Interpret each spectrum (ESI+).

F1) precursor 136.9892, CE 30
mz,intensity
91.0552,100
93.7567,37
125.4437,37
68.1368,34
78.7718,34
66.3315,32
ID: Probably not a sample metabolite as such: iron adduct ion, FeC2H9O3+. A better scan would help confirm this. Observed at 8.6 min.

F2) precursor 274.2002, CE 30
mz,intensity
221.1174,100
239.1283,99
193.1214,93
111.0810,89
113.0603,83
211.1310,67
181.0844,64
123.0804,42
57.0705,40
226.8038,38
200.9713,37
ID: Ion formula probably C14H28NO4+. A better scan would help confirm this. Observed at 8.7 min.

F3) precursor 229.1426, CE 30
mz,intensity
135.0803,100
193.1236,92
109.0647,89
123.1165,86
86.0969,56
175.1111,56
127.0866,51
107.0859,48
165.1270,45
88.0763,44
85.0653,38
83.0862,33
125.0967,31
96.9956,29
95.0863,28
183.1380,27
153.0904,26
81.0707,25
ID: Neutral losses: 2 H2O to 193.1236, 3 H2O to 175.1111, CH2O2 + H2O to 165.1270, C6H10O4 to 83.0862. By mass alone: 125.0967 C8H13O+, 109.0647 C7H9O+, 107.0859 C8H11+, 95.0863 C7H11+, 86.0969 C5H12N+, 85.0653 C5H9O+, 83.0862 C6H11+. Observed at 8.7 min.

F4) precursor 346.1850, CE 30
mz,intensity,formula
185.0812,100,C9H13O4+
113.0603,45,C6H9O2+
88.0763,44,
169.0871,29,C9H13O3+
183.1027,25,C10H15O3+
311.1484,25,
86.0970,24,
265.1455,22,
111.0433,21,
251.1286,20,C14H19O4+ (C2H9NO3 lost)
229.1413,18,
225.1093,18,
165.0908,18,C10H13O2+
185.1859,17,
53.0303,16,
62.9098,16,
140.1441,15,
79.9933,15,
ID: Composition C16H28NO7+; not identified further. A better scan would help confirm this. Observed at 8.6 min.

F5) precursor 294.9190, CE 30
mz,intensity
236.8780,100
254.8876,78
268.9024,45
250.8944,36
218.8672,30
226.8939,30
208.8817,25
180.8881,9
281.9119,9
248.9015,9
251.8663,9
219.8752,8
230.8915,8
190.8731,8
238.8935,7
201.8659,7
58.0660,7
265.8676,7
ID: Likely inorganic or metal-containing ion. Observed at 8.6 min.

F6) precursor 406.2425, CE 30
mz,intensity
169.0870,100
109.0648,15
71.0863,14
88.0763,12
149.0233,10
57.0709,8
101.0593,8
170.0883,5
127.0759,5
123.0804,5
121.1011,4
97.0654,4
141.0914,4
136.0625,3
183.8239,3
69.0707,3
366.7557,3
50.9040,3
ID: Ranked ion formulas (unconfirmed): C19H36NO8+ (score 0.70, explains 46%). Assuming C19H36NO8+: fragment formulas: 169.0870 C9H13O3+, 149.0233 C8H5O3+, 127.0759 C7H11O2+, 123.0804 C8H11O+, 121.1011 C9H13+, 109.0648 C7H9O+, 101.0593 C5H9O2+, 97.0654 C6H9O+, 71.0863 C5H11+, 57.0709 C4H9+. Observed at 8.6 min.

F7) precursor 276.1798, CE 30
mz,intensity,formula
171.1024,100,C9H15O3+
241.1074,29,
111.0807,23,C7H11O+
153.0919,22,
199.0959,18,
181.0867,11,C10H13O3+ (C3H13NO2 lost)
125.0967,11,C8H13O+
213.1117,9,
71.9178,8,
113.0603,8,C6H9O2+
167.0700,5,
57.0709,5,C4H9+
235.1694,5,
169.0871,4,
223.1015,4,
71.0863,3,
57.9503,3,
ID: Likely formula C13H22O5 ([M+NH4]+, ion C13H26NO5+). Observed at 8.5 min.

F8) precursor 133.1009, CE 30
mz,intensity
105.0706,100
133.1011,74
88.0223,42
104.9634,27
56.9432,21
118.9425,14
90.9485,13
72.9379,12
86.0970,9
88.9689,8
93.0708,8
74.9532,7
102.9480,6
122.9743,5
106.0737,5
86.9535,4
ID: Composition C10H13+; not identified further. Observed at 8.5 min.

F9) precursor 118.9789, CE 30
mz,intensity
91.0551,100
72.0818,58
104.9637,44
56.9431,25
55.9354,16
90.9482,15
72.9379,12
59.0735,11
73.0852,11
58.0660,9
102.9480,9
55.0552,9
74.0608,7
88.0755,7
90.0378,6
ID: Likely inorganic or metal-containing ion. A better scan would help confirm this. Observed at 8.6 min.

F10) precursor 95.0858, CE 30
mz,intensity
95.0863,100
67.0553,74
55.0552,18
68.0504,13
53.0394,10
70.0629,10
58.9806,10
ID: Neutral losses: C2H4 to 67.0553, C3H6 to 53.0394. Observed at 8.6 min.

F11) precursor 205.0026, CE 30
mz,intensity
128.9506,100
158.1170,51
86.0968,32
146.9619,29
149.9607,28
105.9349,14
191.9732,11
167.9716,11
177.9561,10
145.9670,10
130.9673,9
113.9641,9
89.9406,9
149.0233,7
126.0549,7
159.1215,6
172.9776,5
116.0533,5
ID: Probably not a sample metabolite as such: iron adduct ion, FeC5H11NO4+. Observed at 8.6 min.

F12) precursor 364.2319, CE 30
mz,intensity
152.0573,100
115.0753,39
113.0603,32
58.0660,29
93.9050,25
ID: Ion formula probably C17H34NO7+. Another ion of the same compound would help confirm this. Some main peaks are unassigned, so the spectrum may be mixed. Observed at 8.5 min.

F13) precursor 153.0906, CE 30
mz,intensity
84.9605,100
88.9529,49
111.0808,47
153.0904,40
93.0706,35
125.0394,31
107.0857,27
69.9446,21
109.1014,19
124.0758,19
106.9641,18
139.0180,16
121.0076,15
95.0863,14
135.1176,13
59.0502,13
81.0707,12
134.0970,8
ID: Likely formula C9H12O2 ([M+H]+, ion C9H13O2+). Some main peaks are unassigned, so the spectrum may be mixed. Observed at 8.6 min.

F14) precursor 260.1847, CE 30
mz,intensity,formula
225.1125,100,
58.0660,86,C3H8N+
185.0808,79,
111.0810,79,C7H11O+
97.0654,75,C6H9O+
169.0850,73,
165.0908,73,C10H13O2+ (C3H13NO2 lost)
115.0753,69,C6H11O2+
197.1175,66,C11H17O3+ (C2H9NO lost)
123.0804,64,C8H11O+
167.0700,53,
177.0977,51,
100.8948,50,
57.0709,48,C4H9+
159.8186,47,
202.9118,45,
ID: Composition C13H26NO4+; not identified further. A better scan would help confirm this. Observed at 8.6 min.

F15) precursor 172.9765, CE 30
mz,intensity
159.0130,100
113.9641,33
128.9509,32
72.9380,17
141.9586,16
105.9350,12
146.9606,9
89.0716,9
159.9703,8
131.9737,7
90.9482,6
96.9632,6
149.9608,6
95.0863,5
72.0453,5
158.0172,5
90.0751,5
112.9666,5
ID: Likely inorganic or metal-containing ion. Observed at 8.6 min.

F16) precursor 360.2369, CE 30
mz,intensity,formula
86.0971,100,C5H12N+
169.0850,39,
201.1227,29,
156.0650,22,
88.0763,20,C4H10NO+
229.1183,20,
139.0755,14,C8H11O2+
247.1308,14,
184.0605,14,C8H10NO4+
153.0922,13,C9H13O2+
315.9828,13,
ID: Ion formula probably C18H34NO6+. Observed at 8.6 min.
Chance of each structure for C18H33NO6 [M+H]+: CCC(C)C(C(=O)O)N(C(=O)CCCCCO)C(=O)CCCCCO (0.28) | CC(C)CC(C(=O)O)N(C(=O)CCCCCO)C(=O)CCCCCO (in silico) (0.03) | none of these (0.69)

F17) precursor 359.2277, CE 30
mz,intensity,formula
86.0970,100,C5H12N+
228.1342,22,C10H18N3O3+
183.1119,18,
229.1178,18,
246.1458,17,C10H20N3O4+
211.1074,16,
200.1386,13,
296.1971,10,C15H26N3O3+ (CH5NO2 lost)
212.0914,9,
187.1075,4,C8H15N2O3+
132.1017,3,
87.1005,3,
141.1026,3,
ID: Tentatively Leu-Asn-Ile, CCC(C)C(NC(=O)C(CC(N)=O)NC(=O)C(N)CC(C)C)C(=O)O or a related isomer (C16H30N4O5, [M+H]+). Observed at 8.6 min.
Chance of each structure for C16H30N4O5 [M+H]+: Leu-Asn-Ile, CCC(C)C(NC(=O)C(CC(N)=O)NC(=O)C(N)CC(C)C)C(=O)O (0.17) | Ile-Asn-Ile, CCC(C)C(N)C(=O)NC(CC(N)=O)C(=O)NC(C(=O)O)C(C)CC (0.12) | Ile-Asn-Leu, CCC(C)C(N)C(=O)NC(CC(N)=O)C(=O)NC(CC(C)C)C(=O)O (0.07) | Leu-Asn-Leu, CC(C)CC(N)C(=O)NC(CC(N)=O)C(=O)NC(CC(C)C)C(=O)O (0.06) | none of these (0.58)

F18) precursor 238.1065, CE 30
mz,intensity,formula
120.0812,100,C8H10N+
192.1020,39,C11H14NO2+ (CH2O2 lost)
166.0872,13,C9H12NO2+ (C3H4O2 lost)
121.0847,3,
ID: Likely formula C12H15NO4 ([M+H]+, ion C12H16NO4+). Likely class: Carboxylic acids and derivatives. Observed at 8.7 min.
Chance of each structure for C12H15NO4 [M+H]+: N-lactoyl-phenylalanine, CC(O)C(=O)NC(Cc1ccccc1)C(=O)O (0.30) | 3-hydroxypropionyl phenylalanine, O=C(CCO)NC(Cc1ccccc1)C(=O)O (0.07) | none of these (0.63)

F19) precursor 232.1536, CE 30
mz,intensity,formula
97.0654,100,C6H9O+
99.0445,88,C5H7O2+
70.1041,48,
174.1275,48,
123.0804,36,C8H11O+
189.1393,21,
157.0852,20,
155.0694,18,
57.0705,17,C4H9+
109.1014,16,C8H13+
169.0850,16,
115.0753,14,C6H11O2+
69.0707,13,C5H9+
111.0444,13,C6H7O2+
186.0903,13,
151.1120,12,C10H15O+ (CH7NO3 lost)
95.0863,12,C7H11+
177.1312,12,
ID: Likely formula C11H18O4 ([M+NH4]+, ion C11H22NO4+). Observed at 8.7 min.

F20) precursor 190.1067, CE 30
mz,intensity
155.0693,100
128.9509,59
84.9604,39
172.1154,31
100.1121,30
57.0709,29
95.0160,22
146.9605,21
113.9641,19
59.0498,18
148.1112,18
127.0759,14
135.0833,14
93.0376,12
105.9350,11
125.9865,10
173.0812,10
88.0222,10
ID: Composition C8H16NO4+; not identified further. Some main peaks are unassigned, so the spectrum may be mixed. Observed at 8.7 min.

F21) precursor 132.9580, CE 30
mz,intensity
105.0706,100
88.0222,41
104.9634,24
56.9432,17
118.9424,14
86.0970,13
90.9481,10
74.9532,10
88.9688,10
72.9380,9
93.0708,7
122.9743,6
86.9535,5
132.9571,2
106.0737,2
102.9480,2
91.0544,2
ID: Likely inorganic or metal-containing ion. A better scan would help confirm this. The spectrum may be mixed. Observed at 8.6 min.

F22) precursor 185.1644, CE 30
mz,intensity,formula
185.1645,100,C10H21N2O+ (precursor)
73.0402,99,C2H5N2O+
61.0406,7,
69.0707,7,C5H9+
114.9572,6,
117.9801,6,
119.9501,5,
142.1594,4,C9H20N+ (HNCO lost)
115.9645,4,
89.9404,3,
83.0861,3,
102.9480,3,
143.9590,2,
132.9672,2,
ID: Ion formula probably C10H21N2O+. Observed at 8.6 min.

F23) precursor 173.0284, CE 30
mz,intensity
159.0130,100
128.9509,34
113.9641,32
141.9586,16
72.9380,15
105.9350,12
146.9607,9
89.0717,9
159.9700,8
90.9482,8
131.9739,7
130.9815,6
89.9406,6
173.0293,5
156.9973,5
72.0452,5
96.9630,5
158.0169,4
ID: Likely inorganic or metal-containing ion. Observed at 8.5 min.

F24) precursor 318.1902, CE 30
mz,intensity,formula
158.1173,100,C8H16NO2+
271.2019,90,
112.1119,47,
272.2036,29,
88.0763,28,
113.0603,20,C6H9O2+
86.0970,16,
225.1958,15,
229.1446,15,C12H21O4+ (C3H7NO2 lost)
97.0654,13,C6H9O+
130.1227,10,
288.0856,9,
153.0904,9,
69.0702,8,C5H9+
74.0971,8,
50.9146,7,
ID: Ion formula probably C15H28NO6+. Observed at 8.6 min.

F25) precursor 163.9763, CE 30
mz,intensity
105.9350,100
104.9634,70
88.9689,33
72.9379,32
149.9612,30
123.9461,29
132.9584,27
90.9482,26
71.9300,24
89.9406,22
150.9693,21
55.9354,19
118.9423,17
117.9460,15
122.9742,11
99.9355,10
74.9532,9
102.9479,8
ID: Likely inorganic or metal-containing ion. Observed at 8.6 min.

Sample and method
Source: Homo sapiens
MS platform: Agilent 6545 QTOF
Preparation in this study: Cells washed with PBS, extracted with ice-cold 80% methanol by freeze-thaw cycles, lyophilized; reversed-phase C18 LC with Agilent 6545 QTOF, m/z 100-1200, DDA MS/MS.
Material: breast cancer cells
Extract: 80% methanol
Genotype: control (empty vector)
Strain: MDA-MB-231
Sample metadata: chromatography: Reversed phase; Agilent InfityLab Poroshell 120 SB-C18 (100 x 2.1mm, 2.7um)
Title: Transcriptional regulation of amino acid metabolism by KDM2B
